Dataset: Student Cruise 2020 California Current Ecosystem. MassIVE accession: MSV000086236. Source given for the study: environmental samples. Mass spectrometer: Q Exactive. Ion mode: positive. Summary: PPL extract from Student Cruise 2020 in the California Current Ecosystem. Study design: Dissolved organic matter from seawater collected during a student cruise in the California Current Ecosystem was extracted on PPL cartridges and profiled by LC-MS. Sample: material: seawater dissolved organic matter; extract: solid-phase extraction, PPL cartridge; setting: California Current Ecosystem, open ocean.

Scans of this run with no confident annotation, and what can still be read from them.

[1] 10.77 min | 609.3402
above 33% of base peak: m/z 609.334 553.278 [C30H42NaO8+ (loss of C4H8)]
8-33%: m/z 497.216 [C26H34NaO8+ (loss of C8H16)] 333.168 [C17H26NaO5+] 151.076 [C9H11O2+]
below 8%: m/z 551.290 343.038 317.176 [C19H25O4+] 238.116 237.112 [C11H18NaO4+] 234.233 220.180 219.176 [C15H23O+] 185.044 [C8H9O5+] 145.102 [C11H13+] 135.081 [C9H11O+] 133.101 [C10H13+] 107.086 [C8H11+] 105.071 [C8H9+] 95.086 [C7H11+] 93.071 [C7H9+] 82.912 77.089
Tentative composition C34H50NaO8+.

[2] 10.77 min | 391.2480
above 33% of base peak: m/z 149.024 [C8H5O3+]
8-33%: m/z 162.084 161.081 [C7H13O4+] 143.071 [C7H11O3+] 129.055 [C6H9O3+] 115.076 [C6H11O2+] 112.048 111.044 [C6H7O2+]
below 8%: m/z 310.210 275.164 214.189 194.127 193.122 182.162 181.160 [C12H21O+] 172.141 171.138 167.034 [C8H7O4+] 164.152 163.148 147.065 [C6H11O4+] 145.101 144.074 140.115 139.112 [C9H15O+] 130.058 121.101 116.079 107.086 102.064 101.060 [C5H9O2+] 97.065 [C6H9O+] 95.086 84.053 83.050 [C5H7O+] 81.071
C23H35O5+; most likely C23H34O5 as [M+H]+. No structure assigned.

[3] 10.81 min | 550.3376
above 33% of base peak: m/z 181.122 [C11H17O2+]
8-33%: m/z 293.175 265.180 237.112 [C13H17O4+] 219.102 [C13H15O3+] 177.091 [C11H13O2+] 87.081 [C5H11O+]
below 8%: m/z 209.117 201.091 195.102 191.107 [C12H15O2+] 181.050 [C9H9O4+] 159.081 [C11H11O+] 155.070 153.127 149.096 [C10H13O+] 97.065 [C6H9O+]
C30H48NO8+; most likely C30H44O8 as [M+NH4]+. No structure assigned.

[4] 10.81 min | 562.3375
above 33% of base peak: m/z 293.175 [C17H25O4+] 237.112 [C13H17O4+] 209.117 [C12H17O3+]
8-33%: m/z 443.266 [C23H39O8+ (loss of C8H9N)] 413.290 343.212 [C18H31O6+] 203.127 181.050 [C9H9O4+] 125.097 [C8H13O+]
below 8%: m/z 527.300 489.248 471.239 413.198 399.274 285.243 233.154 191.107 [C12H15O2+] 185.082 171.081 163.112 159.117 153.091 153.054 145.101 135.081 [C9H11O+] 129.055 121.102 119.086 [C9H11+] 115.039 111.044 [C6H7O2+] 107.086 [C8H11+] 97.102 [C7H13+] 95.086 [C7H11+] 85.066 83.086 81.071
C31H48NO8+; most likely C31H44O8 as [M+NH4]+. No structure assigned.

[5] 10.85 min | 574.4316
above 33% of base peak: m/z 311.185 277.216 225.148 89.060 87.045 [C4H7O2+]
8-33%: m/z 557.408 [C31H57O8+ (loss of NH3)] 317.248 293.175 [C17H25O4+] 273.222 [C19H29O+] 233.190 207.138 [C13H19O2+] 205.122 177.113 165.091 [C10H13O2+] 163.112 [C11H15O+] 161.096 [C11H13O+] 149.096 [C10H13O+] 147.081 [C10H11O+] 137.096 [C9H13O+] 135.081 [C9H11O+] 133.087 131.071 [C6H11O3+] 121.065 [C8H9O+]
below 8%: m/z 247.205 235.131 233.154 [C15H21O2+] 187.112 [C13H15O+] 177.127 [C12H17O+] 175.112 [C12H15O+] 167.107 [C10H15O2+] 159.117 [C12H15+] 135.117 [C10H15+] 133.065 121.101 [C9H13+] 119.050 [C8H7O+] 93.070 [C7H9+]
C31H60NO8+; most likely C31H56O8 as [M+NH4]+. No structure assigned.

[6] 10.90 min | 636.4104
above 33% of base peak: m/z 293.175 [C17H25O4+] 237.112 [C13H17O4+]
8-33%: m/z 209.118 [C12H17O3+] 181.050 [C9H9O4+]
below 8%: m/z 281.211 265.180 219.102 [C13H15O3+] 191.107 [C12H15O2+] 153.055
Tentative composition C35H58NO9+.

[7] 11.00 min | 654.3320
above 33% of base peak: m/z 637.306 [C33H51O8P2+ (loss of NH3)] 581.243 [C29H43O8P2+ (loss of C4H11N)] 525.181 [C25H35O8P2+ (loss of C8H19N)] 337.024
8-33%: m/z 469.120 [C21H27O8P2+ (loss of C12H27N)] 393.088 [C15H23O8P2+]
below 8%: m/z 576.098 484.509 413.054 405.745 236.148 211.111 147.117 [C11H15+] 133.101 83.050 [C5H7O+]
Tentatively CC(C)(C)c1ccc(OP2(=O)OCC3(CO2)COP(=O)(Oc2ccc(C(C)(C)C)cc2C(C)(C)C)OC3)c(C(C)(C)C)c1 (C33H50O8P2, [M+NH4]+). Likely class: Organic phosphoric acids and derivatives.
Structure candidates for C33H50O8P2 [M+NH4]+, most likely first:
CC(C)(C)c1ccc(OP2(=O)OCC3(CO2)COP(=O)(Oc2ccc(C(C)(C)C)cc2C(C)(C)C)OC3)c(C(C)(C)C)c1: 0.66
something else: 0.34

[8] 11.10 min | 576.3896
above 33% of base peak: m/z 293.175 [C17H25O4+] 237.112 [C13H17O4+]
8-33%: m/z 297.149 279.197 [C17H27O3+] 209.118 [C12H17O3+] 181.050 [C9H9O4+] 163.111
below 8%: m/z 560.623 541.350 292.895 184.216 133.102 [C10H13+] 96.868 95.086 [C7H11+]
C33H54NO7+; most likely C33H50O7 as [M+NH4]+. No structure assigned.

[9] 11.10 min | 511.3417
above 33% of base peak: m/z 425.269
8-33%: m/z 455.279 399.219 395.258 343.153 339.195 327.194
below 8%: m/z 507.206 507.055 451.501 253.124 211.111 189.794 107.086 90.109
Composition C32H47O5+; not identified further.

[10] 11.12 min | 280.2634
above 33% of base peak: m/z 280.264 [precursor] 263.237 [C18H31O+ (loss of NH3)] 245.226 147.117 [C11H15+ (loss of C7H19NO)] 133.101 [C10H13+ (loss of C8H21NO)] 121.101 [C9H13+ (loss of C9H21NO)] 109.102 [C8H13+ (loss of C10H21NO)] 97.102 [C7H13+ (loss of C11H21NO)] 95.086 [C7H11+ (loss of C11H23NO)] 83.086 [C6H11+ (loss of C12H23NO)] 81.071 [C6H9+ (loss of C12H25NO)]
8-33%: m/z 189.164 179.180 [C13H23+ (loss of C5H11NO)] 175.148 165.164 [C12H21+ (loss of C6H13NO)] 163.149 [C12H19+ (loss of C6H15NO)] 161.133 151.148 [C11H19+ (loss of C7H15NO)] 149.133 [C11H17+ (loss of C7H17NO)] 137.133 [C10H17+ (loss of C8H17NO)] 137.096 [C9H13O+ (loss of C9H21N)] 135.117 [C10H15+ (loss of C8H19NO)] 128.108 [C7H14NO+ (loss of C11H20)] 123.117 [C9H15+ (loss of C9H19NO)] 119.086 [C9H11+ (loss of C9H23NO)] 114.092 [C6H12NO+ (loss of C12H22)] 111.081 [C7H11O+ (loss of C11H23N)] 107.086 [C8H11+ (loss of C10H23NO)] 105.070 [C8H9+ (loss of C10H25NO)] 100.076 [C5H10NO+ (loss of C13H24)] 97.065 [C6H9O+ (loss of C12H25N)] 93.070 [C7H9+ (loss of C11H25NO)] 91.055 [C7H7+ (loss of C11H27NO)] 79.055 [C6H7+]
below 8%: m/z 125.097 [C8H13O+ (loss of C10H21N)] 86.061 [C4H8NO+ (loss of C14H26)]
Likely the lipid FA 18:2 amide (C18H33NO, [M+H]+).

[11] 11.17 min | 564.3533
above 33% of base peak: m/z 279.196 181.123 [C11H17O2+]
8-33%: m/z 251.130 219.102 [C13H15O3+] 191.107 [C12H15O2+] 177.092 [C11H13O2+] 149.096 [C10H13O+] 97.065 [C6H9O+]
below 8%: m/z 264.172 232.907 225.150 [C13H21O3+] 223.134 [C13H19O3+] 161.096 [C11H13O+] 159.082 [C11H11O+] 100.068 95.086 [C7H11+] 87.081 [C5H11O+]
C31H50NO8+; most likely C31H46O8 as [M+NH4]+. No structure assigned.

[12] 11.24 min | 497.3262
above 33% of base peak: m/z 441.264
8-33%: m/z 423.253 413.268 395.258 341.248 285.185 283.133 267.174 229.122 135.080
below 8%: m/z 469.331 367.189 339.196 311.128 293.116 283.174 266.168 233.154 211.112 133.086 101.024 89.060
By mass alone: 101.024 C4H5O3+, 89.060 C4H9O2+. No confident formula. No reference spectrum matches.

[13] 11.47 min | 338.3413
above 33% of base peak: m/z 338.342 [precursor] 321.315 303.305 121.101 [C9H13+] 97.102 [C7H13+] 95.086 [C7H11+] 83.086 [C6H11+] 81.071 [C6H9+]
8-33%: m/z 177.164 [C13H21+ (loss of C9H23NO)] 163.148 149.133 [C11H17+ (loss of C11H27NO)] 139.112 [C9H15O+ (loss of C13H29N)] 137.133 [C10H17+] 135.117 [C10H15+] 128.107 [C7H14NO+] 125.133 [C9H17+] 125.096 [C8H13O+] 123.117 [C9H15+] 114.092 [C6H12NO+] 111.117 [C8H15+] 111.081 [C7H11O+] 109.102 [C8H13+] 107.086 [C8H11+] 100.076 [C5H10NO+] 97.065 [C6H9O+] 93.070 [C7H9+] 86.061 [C4H8NO+] 85.102 [C6H13+]
below 8%: m/z 233.227 226.216 205.195 191.180 181.158 156.138 [C9H18NO+ (loss of C13H26)] 142.123 [C8H16NO+ (loss of C14H28)] 79.055 [C6H7+]
C22H44NO+; most likely C22H43NO as [M+H]+. No structure assigned. Likely class: Fatty Acyls.

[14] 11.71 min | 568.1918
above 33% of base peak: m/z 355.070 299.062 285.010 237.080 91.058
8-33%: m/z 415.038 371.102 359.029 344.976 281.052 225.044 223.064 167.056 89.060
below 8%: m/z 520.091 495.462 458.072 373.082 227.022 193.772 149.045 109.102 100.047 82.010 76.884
By mass alone: 149.045 C5H9O5+, 89.060 C4H9O2+. No confident formula. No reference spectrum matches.

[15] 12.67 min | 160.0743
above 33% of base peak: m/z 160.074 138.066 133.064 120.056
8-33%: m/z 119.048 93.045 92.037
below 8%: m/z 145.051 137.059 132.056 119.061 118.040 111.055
Losses from the precursor: HCN to 133.064. By mass alone: 120.056 C6H6N3+, 119.061 C7H7N2+, 118.040 C6H4N3+, 93.045 C5H5N2+. No confident formula. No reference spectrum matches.

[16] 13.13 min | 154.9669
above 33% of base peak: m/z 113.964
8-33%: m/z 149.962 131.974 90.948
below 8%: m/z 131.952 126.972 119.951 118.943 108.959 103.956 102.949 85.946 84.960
Reads as inorganic or metal-containing ion.
